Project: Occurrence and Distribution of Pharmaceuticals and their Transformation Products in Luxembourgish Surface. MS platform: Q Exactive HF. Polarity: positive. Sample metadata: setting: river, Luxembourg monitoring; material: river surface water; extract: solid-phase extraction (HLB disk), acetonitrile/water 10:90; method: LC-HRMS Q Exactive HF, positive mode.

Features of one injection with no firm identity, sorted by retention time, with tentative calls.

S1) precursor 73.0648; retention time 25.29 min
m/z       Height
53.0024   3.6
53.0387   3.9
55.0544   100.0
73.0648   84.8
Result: Ion C4H9O+, likely [M+H]+ of C4H8O; structure open. Likely class: Organooxygen compounds.
Peak assignments: 55.0544 C4H7+ (H2O lost); 73.0648 precursor
Possible structures for C4H8O [M+H]+ (probability): Butanone, CCC(C)=O (47%); 2-methylpropanal, CC(C)C=O (11%); not listed (42%)

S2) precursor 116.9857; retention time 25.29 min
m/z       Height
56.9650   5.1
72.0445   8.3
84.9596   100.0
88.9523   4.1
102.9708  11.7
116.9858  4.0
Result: Likely inorganic or metal-containing ion.

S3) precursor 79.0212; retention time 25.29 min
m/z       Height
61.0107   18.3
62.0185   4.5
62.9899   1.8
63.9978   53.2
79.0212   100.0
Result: [M+H]+ of C2H6OS: Dimethyl sulfoxide, C[S+](C)[O-].
Peak assignments: 61.0107 C2H5S+ (H2O lost); 79.0212 precursor
Possible structures for C2H6OS [M+H]+ (probability): Dimethyl sulfoxide, C[S+](C)[O-] (90%); not listed (10%)

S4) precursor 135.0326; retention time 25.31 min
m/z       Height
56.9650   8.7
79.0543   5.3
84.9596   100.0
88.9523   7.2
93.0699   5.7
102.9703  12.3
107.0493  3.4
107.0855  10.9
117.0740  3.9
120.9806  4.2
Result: Likely calcium adduct ion: CaC3H11O3+. A better scan would help confirm this.

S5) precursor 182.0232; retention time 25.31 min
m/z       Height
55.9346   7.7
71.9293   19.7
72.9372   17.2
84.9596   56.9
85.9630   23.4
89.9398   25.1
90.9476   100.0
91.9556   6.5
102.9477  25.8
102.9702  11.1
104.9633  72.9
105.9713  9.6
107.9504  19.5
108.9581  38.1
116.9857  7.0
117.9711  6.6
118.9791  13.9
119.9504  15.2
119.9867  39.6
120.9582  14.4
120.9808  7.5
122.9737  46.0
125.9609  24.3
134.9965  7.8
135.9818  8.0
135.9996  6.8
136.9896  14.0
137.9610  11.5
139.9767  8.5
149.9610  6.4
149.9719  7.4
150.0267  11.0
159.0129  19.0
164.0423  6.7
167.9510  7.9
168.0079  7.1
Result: Likely inorganic or metal-containing ion.

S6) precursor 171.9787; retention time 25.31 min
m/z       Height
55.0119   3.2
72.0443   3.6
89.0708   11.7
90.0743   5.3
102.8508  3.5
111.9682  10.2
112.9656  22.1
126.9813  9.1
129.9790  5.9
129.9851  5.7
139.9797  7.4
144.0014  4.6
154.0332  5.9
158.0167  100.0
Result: Likely magnesium adduct ion: MgC3H4N2O3S+.

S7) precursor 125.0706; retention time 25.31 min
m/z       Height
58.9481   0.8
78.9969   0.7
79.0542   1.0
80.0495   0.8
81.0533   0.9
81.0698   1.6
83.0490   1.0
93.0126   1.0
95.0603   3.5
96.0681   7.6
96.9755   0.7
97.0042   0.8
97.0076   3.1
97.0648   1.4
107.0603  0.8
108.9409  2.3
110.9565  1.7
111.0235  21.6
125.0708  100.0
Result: Tentative composition C6H9N2O+.

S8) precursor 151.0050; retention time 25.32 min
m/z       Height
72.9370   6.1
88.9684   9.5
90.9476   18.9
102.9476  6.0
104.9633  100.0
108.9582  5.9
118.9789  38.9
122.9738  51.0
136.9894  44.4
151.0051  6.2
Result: Likely inorganic or metal-containing ion.

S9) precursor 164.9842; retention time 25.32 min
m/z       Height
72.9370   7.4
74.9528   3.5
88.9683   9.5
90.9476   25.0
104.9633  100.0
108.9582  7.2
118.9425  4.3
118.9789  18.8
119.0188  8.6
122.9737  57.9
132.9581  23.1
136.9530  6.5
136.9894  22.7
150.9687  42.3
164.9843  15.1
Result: Likely inorganic or metal-containing ion.

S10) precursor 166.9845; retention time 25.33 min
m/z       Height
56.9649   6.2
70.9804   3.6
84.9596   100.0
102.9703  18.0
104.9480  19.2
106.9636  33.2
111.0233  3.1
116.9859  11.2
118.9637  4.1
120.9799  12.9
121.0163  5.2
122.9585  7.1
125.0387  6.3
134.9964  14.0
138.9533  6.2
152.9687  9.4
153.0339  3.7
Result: Likely inorganic or metal-containing ion.

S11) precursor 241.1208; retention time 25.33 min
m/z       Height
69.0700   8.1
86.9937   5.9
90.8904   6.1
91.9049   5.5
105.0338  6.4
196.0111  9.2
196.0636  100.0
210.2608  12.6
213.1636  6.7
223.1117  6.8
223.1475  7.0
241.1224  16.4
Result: Losses from the precursor: C2H7N to 196.0636. Fragments with one fitting formula: 69.0700 C5H9+.

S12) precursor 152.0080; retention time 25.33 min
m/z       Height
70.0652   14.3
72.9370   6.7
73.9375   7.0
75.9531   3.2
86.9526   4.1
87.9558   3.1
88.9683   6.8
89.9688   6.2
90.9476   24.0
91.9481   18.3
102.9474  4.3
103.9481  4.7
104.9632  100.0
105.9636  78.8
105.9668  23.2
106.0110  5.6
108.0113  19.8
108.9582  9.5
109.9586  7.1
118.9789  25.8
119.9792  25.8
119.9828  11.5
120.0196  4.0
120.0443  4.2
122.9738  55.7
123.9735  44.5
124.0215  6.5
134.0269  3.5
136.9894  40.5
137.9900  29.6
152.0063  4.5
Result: Likely inorganic or metal-containing ion.

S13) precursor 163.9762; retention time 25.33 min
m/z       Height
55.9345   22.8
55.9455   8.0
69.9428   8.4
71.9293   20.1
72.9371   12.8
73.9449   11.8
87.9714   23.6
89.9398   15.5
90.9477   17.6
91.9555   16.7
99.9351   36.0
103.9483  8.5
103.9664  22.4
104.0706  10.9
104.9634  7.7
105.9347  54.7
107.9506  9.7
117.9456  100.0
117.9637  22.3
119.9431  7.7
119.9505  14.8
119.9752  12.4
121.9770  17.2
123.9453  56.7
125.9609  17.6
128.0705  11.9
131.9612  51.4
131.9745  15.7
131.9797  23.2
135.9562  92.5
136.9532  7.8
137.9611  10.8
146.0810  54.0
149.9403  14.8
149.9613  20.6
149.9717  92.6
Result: Likely inorganic or metal-containing ion.

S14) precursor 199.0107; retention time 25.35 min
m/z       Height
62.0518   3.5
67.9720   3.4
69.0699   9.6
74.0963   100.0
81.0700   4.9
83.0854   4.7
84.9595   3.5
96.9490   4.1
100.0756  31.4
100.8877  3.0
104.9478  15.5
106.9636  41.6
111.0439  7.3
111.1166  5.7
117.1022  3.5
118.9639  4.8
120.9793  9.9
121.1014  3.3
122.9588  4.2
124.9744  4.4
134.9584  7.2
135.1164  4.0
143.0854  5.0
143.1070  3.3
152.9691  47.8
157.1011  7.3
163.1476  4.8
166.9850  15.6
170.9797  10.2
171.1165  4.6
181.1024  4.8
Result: Likely nickel adduct ion: NiC4H13O5+.

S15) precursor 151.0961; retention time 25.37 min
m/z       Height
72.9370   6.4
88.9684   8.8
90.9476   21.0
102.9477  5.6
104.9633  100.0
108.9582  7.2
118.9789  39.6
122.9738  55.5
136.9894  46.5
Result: Ion C6H15O4+, likely [M+H]+ of C6H14O4; structure open. Some main peaks are unassigned, so the spectrum may be mixed.

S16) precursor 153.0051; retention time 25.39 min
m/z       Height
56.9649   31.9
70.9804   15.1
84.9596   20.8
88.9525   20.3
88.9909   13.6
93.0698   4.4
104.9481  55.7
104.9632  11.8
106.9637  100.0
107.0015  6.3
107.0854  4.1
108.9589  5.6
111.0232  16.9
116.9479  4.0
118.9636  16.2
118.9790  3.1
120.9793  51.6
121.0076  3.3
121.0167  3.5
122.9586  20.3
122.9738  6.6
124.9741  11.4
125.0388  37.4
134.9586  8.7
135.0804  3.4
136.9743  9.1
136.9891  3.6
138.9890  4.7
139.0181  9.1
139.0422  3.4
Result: Likely inorganic or metal-containing ion.
